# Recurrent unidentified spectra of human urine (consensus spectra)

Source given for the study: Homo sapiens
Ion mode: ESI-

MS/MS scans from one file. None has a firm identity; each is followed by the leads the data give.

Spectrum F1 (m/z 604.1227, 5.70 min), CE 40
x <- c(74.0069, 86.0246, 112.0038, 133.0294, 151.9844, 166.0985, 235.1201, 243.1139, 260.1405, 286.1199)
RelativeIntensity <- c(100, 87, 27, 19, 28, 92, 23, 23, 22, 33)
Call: By mass alone: 112.0038 C4H2NO3-, 86.0246 C3H4NO2-.

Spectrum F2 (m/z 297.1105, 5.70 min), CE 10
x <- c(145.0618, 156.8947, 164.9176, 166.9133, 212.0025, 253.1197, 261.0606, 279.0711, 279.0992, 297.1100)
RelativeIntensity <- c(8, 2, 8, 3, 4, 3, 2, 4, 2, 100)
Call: Mass differences fit H2O to 279.0992, CO2 to 253.1197.

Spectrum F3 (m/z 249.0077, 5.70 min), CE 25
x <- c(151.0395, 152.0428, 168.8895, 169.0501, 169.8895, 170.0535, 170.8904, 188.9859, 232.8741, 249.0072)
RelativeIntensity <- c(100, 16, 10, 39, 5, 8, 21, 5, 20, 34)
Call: Mass differences fit SO3 to 169.0501. Ranked ion formulas (unconfirmed): C8H9O7S- (score 0.68, explains 50%). If right, neutral C8H10O7S, [M-H]-. Under C8H9O7S-: fragment formulas: 188.9859 C6H5O5S-, 169.0501 C8H9O4-, 151.0395 C8H7O3-.

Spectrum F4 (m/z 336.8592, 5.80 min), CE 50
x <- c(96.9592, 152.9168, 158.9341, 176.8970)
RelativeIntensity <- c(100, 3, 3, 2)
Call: Reads as inorganic or metal-containing ion.

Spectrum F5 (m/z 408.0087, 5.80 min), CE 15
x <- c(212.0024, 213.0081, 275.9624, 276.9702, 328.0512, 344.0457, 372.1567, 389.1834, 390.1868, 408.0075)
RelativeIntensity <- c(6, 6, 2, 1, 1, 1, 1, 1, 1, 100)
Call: Mass differences fit SO3 to 328.0512.

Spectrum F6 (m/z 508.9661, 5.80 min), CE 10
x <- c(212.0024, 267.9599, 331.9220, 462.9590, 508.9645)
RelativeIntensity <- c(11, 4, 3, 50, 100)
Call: Reads as inorganic or metal-containing ion.

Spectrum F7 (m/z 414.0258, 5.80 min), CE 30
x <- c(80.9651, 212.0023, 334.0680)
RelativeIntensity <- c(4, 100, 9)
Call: Ranked ion formulas (unconfirmed): C14H12N3O10S- (score 0.26, explains 100%).

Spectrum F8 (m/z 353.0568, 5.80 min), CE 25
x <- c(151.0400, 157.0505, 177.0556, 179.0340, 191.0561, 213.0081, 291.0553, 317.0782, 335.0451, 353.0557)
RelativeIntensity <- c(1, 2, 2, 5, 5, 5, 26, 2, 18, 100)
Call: Mass differences fit H2O to 335.0451. Ranked ion formulas (unconfirmed): C13H13N4O6S- (score 0.51, explains 91%); C12H17O10S- (score 0.14, explains 87%). If right, neutral C13H14N4O6S, [M-H]-. Under C13H13N4O6S-: fragments: 335.0451 C13H11N4O5S-, 291.0553 C12H11N4O3S-, 213.0081 C6H5N4O3S-, 179.0340 C9H7O4-, 177.0556 C10H9O3-, 157.0505 C7H9O4-, 151.0400 C8H7O3-.

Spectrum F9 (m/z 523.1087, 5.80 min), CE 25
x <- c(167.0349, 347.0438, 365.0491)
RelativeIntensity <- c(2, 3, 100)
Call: Ranked ion formulas (unconfirmed): C27H23O9S- (score 0.24, explains 100%).

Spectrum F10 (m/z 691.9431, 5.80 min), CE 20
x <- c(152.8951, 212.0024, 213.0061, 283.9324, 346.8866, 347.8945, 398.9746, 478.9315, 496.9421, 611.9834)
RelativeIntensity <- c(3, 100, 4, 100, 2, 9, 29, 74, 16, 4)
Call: Reads as inorganic or metal-containing ion.

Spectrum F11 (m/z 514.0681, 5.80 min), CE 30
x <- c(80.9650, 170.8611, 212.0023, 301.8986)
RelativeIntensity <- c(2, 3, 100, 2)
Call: Ranked ion formulas (unconfirmed): C20H20NO13S- (score 0.12, explains 80%).

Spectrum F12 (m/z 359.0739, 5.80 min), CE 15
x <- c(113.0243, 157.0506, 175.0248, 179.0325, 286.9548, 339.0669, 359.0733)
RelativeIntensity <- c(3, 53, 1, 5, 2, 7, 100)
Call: Mass differences fit HF to 339.0669. By mass alone: 113.0243 C5H5O3-.

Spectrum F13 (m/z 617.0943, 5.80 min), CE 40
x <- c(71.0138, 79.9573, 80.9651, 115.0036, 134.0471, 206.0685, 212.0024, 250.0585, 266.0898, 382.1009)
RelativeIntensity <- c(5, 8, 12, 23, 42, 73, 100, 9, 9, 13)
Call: By mass alone: 115.0036 C4H3O4-, 71.0138 C3H3O2-.

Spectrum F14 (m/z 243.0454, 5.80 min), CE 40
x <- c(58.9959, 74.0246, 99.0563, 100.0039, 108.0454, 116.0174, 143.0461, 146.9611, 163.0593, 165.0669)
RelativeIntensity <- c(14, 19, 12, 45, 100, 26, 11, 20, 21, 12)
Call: C9H11N2O4S-; most likely C9H12N2O4S as [M-H]-. No structure assigned.
Assigned peaks: 58.9959 = C2H3S-; 74.0246 = C2H4NO2-; 99.0563 = C4H7N2O-; 100.0039 = C3H2NO3-; 108.0454 = C6H6NO-; 116.0174 = C4H6NOS-; 143.0461 = C5H7N2O3- loss of C4H4OS; 165.0669 = C8H9N2O2- loss of CH2O2S

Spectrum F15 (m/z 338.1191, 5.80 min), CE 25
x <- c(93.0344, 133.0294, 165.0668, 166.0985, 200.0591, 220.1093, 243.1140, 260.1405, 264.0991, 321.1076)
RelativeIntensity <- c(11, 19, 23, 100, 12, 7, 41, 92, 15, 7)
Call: C15H20N3O4S-; most likely C15H21N3O4S as [M-H]-. No structure assigned.
Candidates for C15H21N3O4S [M-H]-, with the chance of each: CC1(C)SC(CNC(=O)C(N)c2ccc(O)cc2)NC1C(=O)O, p=0.46; none of these, p=0.54
Assigned peaks: 93.0344 = C6H5O-; 133.0294 = C8H5O2-; 165.0668 = C8H9N2O2-; 166.0985 = C8H12N3O-; 200.0591 = C11H8N2O2-•; 220.1093 = C11H14N3O2-; 243.1140 = C14H15N2O2- loss of CH5NO2S; 260.1405 = C14H18N3O2- loss of CH2O2S; 264.0991 = C12H14N3O4- loss of C3H6S
